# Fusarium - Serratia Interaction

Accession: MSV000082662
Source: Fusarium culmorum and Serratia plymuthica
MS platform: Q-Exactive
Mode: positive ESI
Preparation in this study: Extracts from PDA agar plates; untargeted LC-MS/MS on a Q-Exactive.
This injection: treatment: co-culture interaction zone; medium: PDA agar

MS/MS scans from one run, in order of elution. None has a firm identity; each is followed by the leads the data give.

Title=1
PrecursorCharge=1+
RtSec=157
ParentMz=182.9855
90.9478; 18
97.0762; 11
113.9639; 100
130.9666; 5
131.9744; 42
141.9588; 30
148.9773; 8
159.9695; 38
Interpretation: Likely inorganic or metal-containing ion.

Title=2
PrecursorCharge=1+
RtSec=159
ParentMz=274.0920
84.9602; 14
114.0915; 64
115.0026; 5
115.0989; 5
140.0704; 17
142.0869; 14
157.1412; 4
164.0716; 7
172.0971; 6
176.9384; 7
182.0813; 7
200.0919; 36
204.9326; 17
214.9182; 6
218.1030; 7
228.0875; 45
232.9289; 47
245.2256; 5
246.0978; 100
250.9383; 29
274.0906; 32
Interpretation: Mass differences fit CO to 246.0978, CH2O2 to 228.0875, C2H2O3 to 200.0919. Tentative composition C11H16NO7+.

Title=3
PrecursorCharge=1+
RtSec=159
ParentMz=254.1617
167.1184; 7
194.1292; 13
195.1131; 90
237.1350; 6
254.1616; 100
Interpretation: Tentatively Verpacamide A, NC(N)=NCCCC1NC(=O)C2CCCN2C1=O or a related isomer (C11H19N5O2, [M+H]+). Class: Carboxylic acids and derivatives.
Structure candidates for C11H19N5O2 [M+H]+, most likely first: Verpacamide A, NC(N)=NCCCC1NC(=O)C2CCCN2C1=O, p=0.60 | none of these, p=0.40

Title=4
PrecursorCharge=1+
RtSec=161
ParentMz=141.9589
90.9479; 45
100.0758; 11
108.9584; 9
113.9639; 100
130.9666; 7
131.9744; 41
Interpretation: Likely inorganic or metal-containing ion.

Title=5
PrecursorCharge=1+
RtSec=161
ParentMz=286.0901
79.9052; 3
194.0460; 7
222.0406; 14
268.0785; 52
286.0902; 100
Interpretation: Mass differences fit H2O to 268.0785. Tentative composition C10H17NNaO7+.

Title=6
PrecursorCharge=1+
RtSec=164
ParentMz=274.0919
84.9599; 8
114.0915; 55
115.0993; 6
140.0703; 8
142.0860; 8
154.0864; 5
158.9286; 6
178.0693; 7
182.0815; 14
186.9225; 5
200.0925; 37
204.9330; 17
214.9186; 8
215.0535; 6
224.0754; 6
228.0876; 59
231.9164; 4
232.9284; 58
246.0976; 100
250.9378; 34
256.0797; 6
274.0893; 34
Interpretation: Mass differences fit CO to 246.0976, CH2O2 to 228.0876, C2H2O3 to 200.0925. Tentative composition C11H16NO7+.

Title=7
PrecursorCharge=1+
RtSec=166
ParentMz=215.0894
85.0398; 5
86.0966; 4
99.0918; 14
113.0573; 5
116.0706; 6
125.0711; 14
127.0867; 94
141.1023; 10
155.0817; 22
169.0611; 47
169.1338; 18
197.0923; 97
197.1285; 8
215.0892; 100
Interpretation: Fragments with one fitting formula: 99.0918 C5H11N2+, 85.0398 C3H5N2O+.

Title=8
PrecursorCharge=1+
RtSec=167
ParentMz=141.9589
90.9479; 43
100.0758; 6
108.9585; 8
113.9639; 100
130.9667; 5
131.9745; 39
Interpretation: Likely inorganic or metal-containing ion.

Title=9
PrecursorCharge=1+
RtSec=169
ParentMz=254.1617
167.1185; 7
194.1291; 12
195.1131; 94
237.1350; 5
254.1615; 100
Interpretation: Tentatively Verpacamide A, NC(N)=NCCCC1NC(=O)C2CCCN2C1=O or a related isomer (C11H19N5O2, [M+H]+). Class: Carboxylic acids and derivatives.
Structure candidates for C11H19N5O2 [M+H]+, most likely first: Verpacamide A, NC(N)=NCCCC1NC(=O)C2CCCN2C1=O, p=0.60 | none of these, p=0.40

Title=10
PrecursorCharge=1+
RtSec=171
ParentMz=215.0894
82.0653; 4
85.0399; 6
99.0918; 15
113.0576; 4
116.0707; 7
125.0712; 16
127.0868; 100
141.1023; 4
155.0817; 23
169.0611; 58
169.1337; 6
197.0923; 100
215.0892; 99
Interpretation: Fragments with one fitting formula: 99.0918 C5H11N2+, 85.0399 C3H5N2O+.

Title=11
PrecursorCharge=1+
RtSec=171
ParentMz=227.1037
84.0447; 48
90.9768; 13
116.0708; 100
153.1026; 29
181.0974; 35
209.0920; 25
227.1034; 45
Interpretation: Mass differences fit CH2O2 to 181.0974, C2H2O3 to 153.1026. Likely formula C10H14N2O4 ([M+H]+, ion C10H15N2O4+). Class: Carboxylic acids and derivatives.
Structure candidates for C10H14N2O4 [M+H]+, most likely first: PyroGlu-Pro, O=C1CCC(C(=O)N2CCCC2C(=O)O)N1, p=0.44 | CC1=NC(C(=O)N2CCCC2C(=O)O)CO1, p=0.05 | Cyclo(Pro-Glu), O=C(O)CCC1NC(=O)C2CCCN2C1=O, p=0.03 | none of these, p=0.48

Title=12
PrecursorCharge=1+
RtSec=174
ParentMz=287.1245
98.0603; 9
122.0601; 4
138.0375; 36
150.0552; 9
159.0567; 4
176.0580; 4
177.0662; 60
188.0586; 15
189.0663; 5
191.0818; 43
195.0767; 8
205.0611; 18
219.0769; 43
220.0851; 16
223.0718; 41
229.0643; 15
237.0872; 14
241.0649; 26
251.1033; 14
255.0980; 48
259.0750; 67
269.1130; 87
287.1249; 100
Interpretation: Mass differences fit H2O to 269.1130, CH4O to 255.0980, 2 H2O to 251.1033. Likely formula C12H18N2O6 ([M+H]+, ion C12H19N2O6+).

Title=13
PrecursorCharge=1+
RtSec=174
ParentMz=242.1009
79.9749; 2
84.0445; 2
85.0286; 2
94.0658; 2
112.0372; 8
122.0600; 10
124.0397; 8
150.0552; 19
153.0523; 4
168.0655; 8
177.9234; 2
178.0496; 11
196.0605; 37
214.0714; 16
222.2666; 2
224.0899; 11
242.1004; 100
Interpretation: Mass differences fit H2O to 224.0899. Tentative composition C9H17NNaO5+.

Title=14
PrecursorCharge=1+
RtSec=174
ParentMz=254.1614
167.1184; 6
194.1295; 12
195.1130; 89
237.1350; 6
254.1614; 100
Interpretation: Tentatively Verpacamide A, NC(N)=NCCCC1NC(=O)C2CCCN2C1=O or a related isomer (C11H19N5O2, [M+H]+). Class: Carboxylic acids and derivatives.
Structure candidates for C11H19N5O2 [M+H]+, most likely first: Verpacamide A, NC(N)=NCCCC1NC(=O)C2CCCN2C1=O, p=0.60 | none of these, p=0.40

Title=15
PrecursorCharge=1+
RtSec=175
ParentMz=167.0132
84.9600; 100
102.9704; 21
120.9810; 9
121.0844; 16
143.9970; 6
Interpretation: Likely inorganic or metal-containing ion.

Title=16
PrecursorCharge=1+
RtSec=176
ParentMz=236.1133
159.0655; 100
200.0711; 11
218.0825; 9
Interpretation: [M+NH4]+ of C9H14O6; probably triacetin, CC(=O)OCC(COC(C)=O)OC(C)=O or a near isomer.
Structure candidates for C9H14O6 [M+NH4]+, most likely first: triacetin, CC(=O)OCC(COC(C)=O)OC(C)=O, p=0.45 | none of these, p=0.55
